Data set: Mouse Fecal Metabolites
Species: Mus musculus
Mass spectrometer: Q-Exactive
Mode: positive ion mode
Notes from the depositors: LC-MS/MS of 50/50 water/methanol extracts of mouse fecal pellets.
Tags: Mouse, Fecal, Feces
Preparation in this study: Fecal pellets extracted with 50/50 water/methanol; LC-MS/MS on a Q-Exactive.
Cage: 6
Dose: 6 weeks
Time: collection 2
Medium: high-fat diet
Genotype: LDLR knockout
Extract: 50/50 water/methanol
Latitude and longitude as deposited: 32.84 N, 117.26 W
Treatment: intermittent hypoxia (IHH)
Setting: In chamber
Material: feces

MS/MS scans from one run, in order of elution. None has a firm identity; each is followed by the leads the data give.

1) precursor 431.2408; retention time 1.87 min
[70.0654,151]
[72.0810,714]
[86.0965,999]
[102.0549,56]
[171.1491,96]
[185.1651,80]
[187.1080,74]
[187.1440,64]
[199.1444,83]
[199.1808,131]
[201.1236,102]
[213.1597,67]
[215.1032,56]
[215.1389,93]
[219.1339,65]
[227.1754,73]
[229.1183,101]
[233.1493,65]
Fragments with one fitting formula: 102.0549 C4H8NO2+, 86.0965 C5H12N+, 72.0810 C4H10N+, 70.0654 C4H8N+.

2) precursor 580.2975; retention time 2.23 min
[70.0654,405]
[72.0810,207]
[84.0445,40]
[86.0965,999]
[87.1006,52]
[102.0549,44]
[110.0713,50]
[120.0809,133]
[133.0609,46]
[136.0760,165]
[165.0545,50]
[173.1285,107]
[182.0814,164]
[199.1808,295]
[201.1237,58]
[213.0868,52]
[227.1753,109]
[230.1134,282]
Fragments with one fitting formula: 120.0809 C8H10N+, 86.0965 C5H12N+, 72.0810 C4H10N+, 70.0654 C4H8N+.

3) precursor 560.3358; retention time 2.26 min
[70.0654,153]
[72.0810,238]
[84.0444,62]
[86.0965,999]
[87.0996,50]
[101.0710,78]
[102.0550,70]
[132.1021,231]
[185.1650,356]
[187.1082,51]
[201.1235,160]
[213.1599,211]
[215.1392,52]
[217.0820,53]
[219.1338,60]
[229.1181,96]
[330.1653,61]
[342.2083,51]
Best ion formula, uncertain: C24H46N7O8+. This spectrum alone may not be enough to confirm it.
Fragment ions: 330.1653 C14H24N3O6+ | 215.1392 C10H19N2O3+ | 213.1599 C11H21N2O2+ | 201.1235 C9H17N2O3+ | 187.1082 C8H15N2O3+ | 185.1650 C10H21N2O+ | 132.1021 C6H14NO2+ | 102.0550 C4H8NO2+ | 101.0710 C4H9N2O+ | 86.0965 C5H12N+ | 84.0444 C4H6NO+ | 72.0810 C4H10N+ | 70.0654 C4H8N+

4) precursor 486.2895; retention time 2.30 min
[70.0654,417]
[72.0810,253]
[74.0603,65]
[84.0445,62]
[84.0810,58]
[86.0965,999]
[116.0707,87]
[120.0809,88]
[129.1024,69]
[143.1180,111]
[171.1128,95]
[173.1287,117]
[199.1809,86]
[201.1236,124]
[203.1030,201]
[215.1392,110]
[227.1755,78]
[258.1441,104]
C22H40N5O7+; most likely C22H39N5O7 as [M+H]+. No structure assigned.
Fragment ions: 258.1441 C11H20N3O4+ | 227.1755 C12H23N2O2+ | 215.1392 C10H19N2O3+ | 203.1030 C8H15N2O4+ | 201.1236 C9H17N2O3+ | 199.1809 C11H23N2O+ | 173.1287 C8H17N2O2+ | 171.1128 C8H15N2O2+ | 143.1180 C7H15N2O+ | 129.1024 C6H13N2O+ | 120.0809 C8H10N+ | 116.0707 C5H10NO2+ | 86.0965 C5H12N+ | 84.0810 C5H10N+ | 84.0445 C4H6NO+ | 74.0603 C3H8NO+ | 72.0810 C4H10N+ | 70.0654 C4H8N+

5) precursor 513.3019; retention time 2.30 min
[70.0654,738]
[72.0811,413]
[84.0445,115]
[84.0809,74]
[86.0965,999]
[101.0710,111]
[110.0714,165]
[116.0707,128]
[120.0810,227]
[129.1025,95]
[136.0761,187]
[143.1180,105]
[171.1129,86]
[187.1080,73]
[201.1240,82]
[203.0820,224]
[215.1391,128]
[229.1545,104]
Tentative formulas, best first: C22H45N2O11+, score 0.12. Fragments with one fitting formula: 120.0810 C8H10N+, 116.0707 C5H10NO2+, 101.0710 C4H9N2O+, 86.0965 C5H12N+, 84.0809 C5H10N+, 84.0445 C4H6NO+, 72.0811 C4H10N+, 70.0654 C4H8N+.

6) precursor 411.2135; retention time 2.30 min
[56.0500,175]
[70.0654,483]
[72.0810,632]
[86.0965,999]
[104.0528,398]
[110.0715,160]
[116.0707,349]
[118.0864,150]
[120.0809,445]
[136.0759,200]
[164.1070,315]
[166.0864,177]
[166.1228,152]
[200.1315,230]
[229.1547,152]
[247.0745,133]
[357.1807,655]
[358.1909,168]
C20H31N2O7+; most likely C20H30N2O7 as [M+H]+. No structure assigned.
Fragment ions: 357.1807 C20H25N2O4+ | 229.1547 C11H21N2O3+ | 166.1228 C10H16NO+ | 166.0864 C9H12NO2+ | 164.1070 C10H14NO+ | 136.0759 C8H10NO+ | 120.0809 C8H10N+ | 118.0864 C5H12NO2+ | 116.0707 C5H10NO2+ | 86.0965 C5H12N+ | 72.0810 C4H10N+ | 70.0654 C4H8N+ | 56.0500 C3H6N+

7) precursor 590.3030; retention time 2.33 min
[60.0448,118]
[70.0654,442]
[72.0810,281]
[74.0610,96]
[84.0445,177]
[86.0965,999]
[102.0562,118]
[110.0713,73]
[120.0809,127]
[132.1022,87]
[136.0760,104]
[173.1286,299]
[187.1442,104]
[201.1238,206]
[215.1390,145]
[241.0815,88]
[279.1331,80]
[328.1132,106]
C25H44N5O11+; most likely C25H43N5O11 as [M+H]+. No structure assigned. This scan alone may not settle the call.
Fragment ions: 328.1132 C13H18N3O7+ | 279.1331 C14H19N2O4+ | 241.0815 C10H13N2O5+ | 215.1390 C10H19N2O3+ | 201.1238 C9H17N2O3+ | 187.1442 C9H19N2O2+ | 173.1286 C8H17N2O2+ | 136.0760 C8H10NO+ | 132.1022 C6H14NO2+ | 120.0809 C8H10N+ | 110.0713 C5H8N3+ | 102.0562 C4H8NO2+ | 86.0965 C5H12N+ | 84.0445 C4H6NO+ | 74.0610 C3H8NO+ | 72.0810 C4H10N+ | 70.0654 C4H8N+ | 60.0448 C2H6NO+

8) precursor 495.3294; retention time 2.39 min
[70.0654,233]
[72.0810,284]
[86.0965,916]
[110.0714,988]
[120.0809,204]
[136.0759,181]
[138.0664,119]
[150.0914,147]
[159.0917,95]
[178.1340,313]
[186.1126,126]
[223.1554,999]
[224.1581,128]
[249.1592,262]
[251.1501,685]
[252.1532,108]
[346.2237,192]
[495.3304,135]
C24H43N6O5+; most likely C24H42N6O5 as [M+H]+. No structure assigned.
Fragment ions: 495.3304 C24H43N6O5+ (precursor) | 346.2237 C18H28N5O2+ | 251.1501 C12H19N4O2+ | 249.1592 C14H21N2O2+ | 186.1126 C9H16NO3+ | 178.1340 C10H16N3+ | 159.0917 C10H11N2+ | 150.0914 C9H12NO+ | 138.0664 C6H8N3O+ | 136.0759 C8H10NO+ | 120.0809 C8H10N+ | 110.0714 C5H8N3+ | 86.0965 C5H12N+ | 72.0810 C4H10N+ | 70.0654 C4H8N+

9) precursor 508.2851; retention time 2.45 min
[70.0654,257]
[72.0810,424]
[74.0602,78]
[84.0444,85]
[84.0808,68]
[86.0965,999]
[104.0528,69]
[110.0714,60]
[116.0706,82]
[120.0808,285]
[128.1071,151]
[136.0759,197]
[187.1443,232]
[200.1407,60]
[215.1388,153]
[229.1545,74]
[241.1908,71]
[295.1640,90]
Best ion formula, uncertain: C22H42N3O10+. Another ion of the same compound would help confirm this.
Fragment ions: 241.1908 C13H25N2O2+ | 229.1545 C11H21N2O3+ | 215.1388 C10H19N2O3+ | 187.1443 C9H19N2O2+ | 136.0759 C8H10NO+ | 128.1071 C7H14NO+ | 120.0808 C8H10N+ | 116.0706 C5H10NO2+ | 110.0714 C5H8N3+ | 86.0965 C5H12N+ | 84.0808 C5H10N+ | 84.0444 C4H6NO+ | 74.0602 C3H8NO+ | 72.0810 C4H10N+ | 70.0654 C4H8N+

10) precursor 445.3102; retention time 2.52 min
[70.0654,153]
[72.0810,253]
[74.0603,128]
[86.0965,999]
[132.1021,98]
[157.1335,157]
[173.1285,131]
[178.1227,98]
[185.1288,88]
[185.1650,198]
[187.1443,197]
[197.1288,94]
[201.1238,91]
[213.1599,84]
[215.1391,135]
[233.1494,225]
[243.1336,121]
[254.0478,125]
Tentative formulas, best first: C23H45N2O4S+, score 0.09. Fragments with one fitting formula: 86.0965 C5H12N+, 74.0603 C3H8NO+, 72.0810 C4H10N+, 70.0654 C4H8N+.

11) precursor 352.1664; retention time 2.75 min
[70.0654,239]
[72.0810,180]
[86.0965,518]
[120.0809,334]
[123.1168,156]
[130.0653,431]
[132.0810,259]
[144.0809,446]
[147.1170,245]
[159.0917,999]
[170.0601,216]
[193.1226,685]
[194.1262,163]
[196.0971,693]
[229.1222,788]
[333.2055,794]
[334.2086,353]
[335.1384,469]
[M+H]+ of C20H21N3O3; a weak lead is Trp-Phe, NC(Cc1c[nH]c2ccccc12)C(=O)NC(Cc1ccccc1)C(=O)O or something close to it.
Fragment ions: 335.1384 C20H19N2O3+ | 229.1222 C15H17O2+ | 196.0971 C10H14NO3+ | 193.1226 C12H17O2+ | 170.0601 C11H8NO+ | 159.0917 C10H11N2+ | 147.1170 C11H15+ | 144.0809 C10H10N+ | 132.0810 C9H10N+ | 130.0653 C9H8N+ | 123.1168 C9H15+ | 120.0809 C8H10N+ | 86.0965 C5H12N+ | 72.0810 C4H10N+ | 70.0654 C4H8N+
Ranked candidates for C20H21N3O3 [M+H]+: Trp-Phe, NC(Cc1c[nH]c2ccccc12)C(=O)NC(Cc1ccccc1)C(=O)O 60% | H-phe-trp-oh, NC(Cc1ccccc1)C(=O)NC(Cc1c[nH]c2ccccc12)C(=O)O 4% | something else 36%

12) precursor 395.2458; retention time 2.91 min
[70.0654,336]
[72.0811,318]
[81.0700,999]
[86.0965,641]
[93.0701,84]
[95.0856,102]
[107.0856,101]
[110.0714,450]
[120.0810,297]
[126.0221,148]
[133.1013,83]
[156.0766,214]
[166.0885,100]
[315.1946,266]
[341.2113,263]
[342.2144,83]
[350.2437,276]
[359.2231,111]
Neutral losses: 2 H2O to 359.2231. Fragments with one fitting formula: 133.1013 C10H13+, 120.0810 C8H10N+, 107.0856 C8H11+, 95.0856 C7H11+, 93.0701 C7H9+, 86.0965 C5H12N+, 81.0700 C6H9+, 72.0811 C4H10N+, 70.0654 C4H8N+.

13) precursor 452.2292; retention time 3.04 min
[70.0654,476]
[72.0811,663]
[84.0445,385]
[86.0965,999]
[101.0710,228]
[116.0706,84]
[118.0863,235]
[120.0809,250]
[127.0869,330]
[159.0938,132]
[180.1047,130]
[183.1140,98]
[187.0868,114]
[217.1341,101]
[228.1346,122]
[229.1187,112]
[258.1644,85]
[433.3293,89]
Fragments with one fitting formula: 120.0809 C8H10N+, 118.0863 C5H12NO2+, 116.0706 C5H10NO2+, 101.0710 C4H9N2O+, 86.0965 C5H12N+, 84.0445 C4H6NO+, 72.0811 C4H10N+, 70.0654 C4H8N+.

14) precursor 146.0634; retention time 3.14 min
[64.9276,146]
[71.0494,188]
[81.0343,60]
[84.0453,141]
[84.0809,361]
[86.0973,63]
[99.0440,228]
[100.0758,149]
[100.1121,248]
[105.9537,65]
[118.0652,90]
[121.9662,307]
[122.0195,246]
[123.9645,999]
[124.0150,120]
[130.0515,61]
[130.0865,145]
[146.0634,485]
Best ion formula, uncertain: C6H12NOS+. This spectrum alone may not be enough to confirm it. Some main peaks are unassigned, so the spectrum may be mixed.

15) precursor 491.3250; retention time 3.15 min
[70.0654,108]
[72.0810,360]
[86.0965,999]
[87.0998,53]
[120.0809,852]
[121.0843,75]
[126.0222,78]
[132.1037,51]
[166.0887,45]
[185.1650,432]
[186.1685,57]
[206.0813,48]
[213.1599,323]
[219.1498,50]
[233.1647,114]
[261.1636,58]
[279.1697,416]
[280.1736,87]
[M+H]+ of C26H42N4O5; a weak lead is CC(C)CC(N)C(=O)NC(CC(C)C)C(=O)NC(C(=O)NC(Cc1ccccc1)C(=O)O)C(C)C or something close to it.
Fragment ions: 279.1697 C15H23N2O3+ | 261.1636 C20H21+ | 233.1647 C14H21N2O+ | 219.1498 C13H19N2O+ | 213.1599 C11H21N2O2+ | 206.0813 C11H12NO3+ | 185.1650 C10H21N2O+ | 120.0809 C8H10N+ | 86.0965 C5H12N+ | 72.0810 C4H10N+ | 70.0654 C4H8N+

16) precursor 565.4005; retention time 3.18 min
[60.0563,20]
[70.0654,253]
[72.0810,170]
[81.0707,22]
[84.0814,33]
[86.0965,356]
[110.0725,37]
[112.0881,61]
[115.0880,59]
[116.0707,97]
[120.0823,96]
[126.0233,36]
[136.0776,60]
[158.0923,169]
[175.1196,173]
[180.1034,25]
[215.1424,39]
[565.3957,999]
Likely Arg-CA, CC(CCC(=O)NC(CCCNC(=N)N)C(=O)O)C1CCC2C3C(O)CC4CC(O)CCC4(C)C3CC(O)C12C or a close isomer (C30H52N4O6, [M+H]+). Likely class: Steroids and steroid derivatives. This scan alone may not settle the call.
Fragment ions: 565.3957 C30H53N4O6+ (precursor) | 215.1424 C15H19O+ | 180.1034 C10H14NO2+ | 175.1196 C6H15N4O2+ | 158.0923 C6H12N3O2+ | 116.0707 C5H10NO2+ | 115.0880 C5H11N2O+ | 86.0965 C5H12N+ | 84.0814 C5H10N+ | 81.0707 C6H9+ | 72.0810 C4H10N+ | 70.0654 C4H8N+

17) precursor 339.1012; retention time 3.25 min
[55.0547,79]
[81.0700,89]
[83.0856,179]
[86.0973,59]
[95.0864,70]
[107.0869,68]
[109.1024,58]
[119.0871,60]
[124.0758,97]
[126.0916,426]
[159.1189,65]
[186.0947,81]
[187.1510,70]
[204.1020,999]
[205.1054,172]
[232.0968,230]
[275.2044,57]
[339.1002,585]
Tentative formulas, best first: C15H19N2O5S+, score 0.52. Top candidate: [M+H]+ of C15H18N2O5S. Assuming C15H19N2O5S+: main product ions: 232.0968 C13H14NO3+, 204.1020 C12H14NO2+, 186.0947 C9H16NOS+, 126.0916 C7H12NO+, 124.0758 C7H10NO+, 109.1024 C8H13+, 107.0869 C8H11+, 95.0864 C7H11+, 86.0973 C5H12N+, 83.0856 C6H11+, 81.0700 C6H9+, 55.0547 C4H7+.

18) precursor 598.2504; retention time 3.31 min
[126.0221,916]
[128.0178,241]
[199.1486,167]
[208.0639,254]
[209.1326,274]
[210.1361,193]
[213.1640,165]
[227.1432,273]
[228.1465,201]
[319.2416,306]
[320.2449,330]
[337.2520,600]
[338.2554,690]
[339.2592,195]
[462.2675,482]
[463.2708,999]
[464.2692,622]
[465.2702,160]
No annotation.

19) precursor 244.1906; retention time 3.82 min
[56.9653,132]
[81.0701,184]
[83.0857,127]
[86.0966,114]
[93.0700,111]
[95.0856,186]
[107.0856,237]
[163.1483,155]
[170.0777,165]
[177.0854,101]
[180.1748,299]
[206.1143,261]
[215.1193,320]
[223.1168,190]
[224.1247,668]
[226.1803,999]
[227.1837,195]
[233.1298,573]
C13H26NO3+; most likely C13H25NO3 as [M+H]+. No structure assigned. Some main peaks are unassigned, so the spectrum may be mixed.

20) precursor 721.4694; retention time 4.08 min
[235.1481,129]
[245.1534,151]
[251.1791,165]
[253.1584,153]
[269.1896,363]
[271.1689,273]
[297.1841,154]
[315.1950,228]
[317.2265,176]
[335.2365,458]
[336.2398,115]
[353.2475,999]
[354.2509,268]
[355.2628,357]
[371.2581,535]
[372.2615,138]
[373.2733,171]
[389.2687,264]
Best ion formula, uncertain: C44H65O8+. Another ion of the same compound would help confirm this.
Fragment ions: 389.2687 C24H37O4+ | 373.2733 C24H37O3+ | 371.2581 C24H35O3+ | 355.2628 C24H35O2+ | 353.2475 C24H33O2+ | 335.2365 C24H31O+ | 317.2265 C24H29+ | 315.1950 C20H27O3+ | 297.1841 C20H25O2+ | 271.1689 C18H23O2+ | 269.1896 C19H25O+ | 253.1584 C18H21O+ | 251.1791 C19H23+ | 245.1534 C16H21O2+ | 235.1481 C18H19+

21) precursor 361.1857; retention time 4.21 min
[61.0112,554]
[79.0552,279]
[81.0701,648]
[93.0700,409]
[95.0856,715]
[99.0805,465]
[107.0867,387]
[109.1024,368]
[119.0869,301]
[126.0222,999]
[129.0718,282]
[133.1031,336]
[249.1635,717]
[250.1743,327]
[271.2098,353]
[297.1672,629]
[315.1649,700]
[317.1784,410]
Fragments with one fitting formula: 119.0869 C9H11+, 109.1024 C8H13+, 107.0867 C8H11+, 95.0856 C7H11+, 93.0700 C7H9+, 81.0701 C6H9+, 79.0552 C6H7+.

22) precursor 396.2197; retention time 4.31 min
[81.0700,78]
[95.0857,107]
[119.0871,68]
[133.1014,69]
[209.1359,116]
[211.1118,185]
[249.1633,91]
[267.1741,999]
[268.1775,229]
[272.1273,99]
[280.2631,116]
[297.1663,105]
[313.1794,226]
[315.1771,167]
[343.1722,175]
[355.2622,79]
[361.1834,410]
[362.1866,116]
Best ion formula, uncertain: C21H34NO4S+.
Fragment ions: 361.1834 C21H29O3S+ | 343.1722 C21H27O2S+ | 315.1771 C20H27OS+ | 313.1794 C20H25O3+ | 297.1663 C20H25S+ | 280.2631 C18H34NO+ | 267.1741 C19H23O+ | 249.1633 C19H21+ | 211.1118 C15H15O+ | 209.1359 C13H21S+ | 133.1014 C10H13+ | 95.0857 C7H11+ | 81.0700 C6H9+

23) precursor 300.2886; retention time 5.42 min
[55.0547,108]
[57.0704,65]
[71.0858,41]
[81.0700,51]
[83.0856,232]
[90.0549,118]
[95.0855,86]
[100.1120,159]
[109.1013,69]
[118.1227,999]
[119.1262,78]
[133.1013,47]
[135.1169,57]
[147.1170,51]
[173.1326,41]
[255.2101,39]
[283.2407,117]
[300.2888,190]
C18H38NO2+; most likely C18H37NO2 as [M+H]+. No structure assigned.
Fragment ions: 300.2888 C18H38NO2+ (precursor) | 147.1170 C11H15+ | 135.1169 C10H15+ | 133.1013 C10H13+ | 118.1227 C6H16NO+ | 109.1013 C8H13+ | 100.1120 C6H14N+ | 95.0855 C7H11+ | 90.0549 C3H8NO2+ | 83.0856 C6H11+ | 81.0700 C6H9+ | 71.0858 C5H11+ | 57.0704 C4H9+ | 55.0547 C4H7+
Ranked candidates for C18H37NO2 [M+H]+: N-(6-hydroxyhexyl)dodecanamide, CCCCCCCCCCCC(=O)NCCCCCCO 15% | N-(1-hydroxyhexan-2-yl)dodecanamide, CCCCCCCCCCCC(=O)NC(CO)CCCC 6% | N-[(2R)-1-hydroxy-4-methylpentan-2-yl]dodecanamide, CCCCCCCCCCCC(=O)NC(CO)CC(C)C 4% | something else 75%

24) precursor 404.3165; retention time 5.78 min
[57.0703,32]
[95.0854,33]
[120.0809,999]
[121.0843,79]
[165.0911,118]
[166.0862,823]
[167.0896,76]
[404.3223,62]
Likely Phe-C16:0, CCCCCCCCCCCCCCCC(=O)NC(Cc1ccccc1)C(=O)O or a close isomer (C25H41NO3, [M+H]+).
Fragment ions: 166.0862 C9H12NO2+ | 165.0911 C10H13O2+ | 120.0809 C8H10N+
Ranked candidates for C25H41NO3 [M+H]+: Phe-C16:0, CCCCCCCCCCCCCCCC(=O)NC(Cc1ccccc1)C(=O)O 88% | something else 12%

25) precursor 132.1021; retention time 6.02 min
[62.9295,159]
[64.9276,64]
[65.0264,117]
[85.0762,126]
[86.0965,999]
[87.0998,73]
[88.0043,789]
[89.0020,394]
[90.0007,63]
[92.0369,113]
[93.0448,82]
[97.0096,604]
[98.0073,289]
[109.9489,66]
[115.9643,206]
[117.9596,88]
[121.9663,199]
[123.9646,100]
[M+H]+ of C6H13NO2; a weak lead is Leucine, CC(C)CC(N)C(=O)O or something close to it. Some main peaks are unassigned, so the spectrum may be mixed.

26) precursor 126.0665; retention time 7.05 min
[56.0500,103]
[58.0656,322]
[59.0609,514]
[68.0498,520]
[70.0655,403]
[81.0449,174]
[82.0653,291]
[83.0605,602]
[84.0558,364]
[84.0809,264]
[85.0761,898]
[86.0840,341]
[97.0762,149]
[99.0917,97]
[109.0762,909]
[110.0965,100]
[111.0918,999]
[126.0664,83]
C5H8N3O+; most likely C5H7N3O as [M+H]+. No structure assigned.
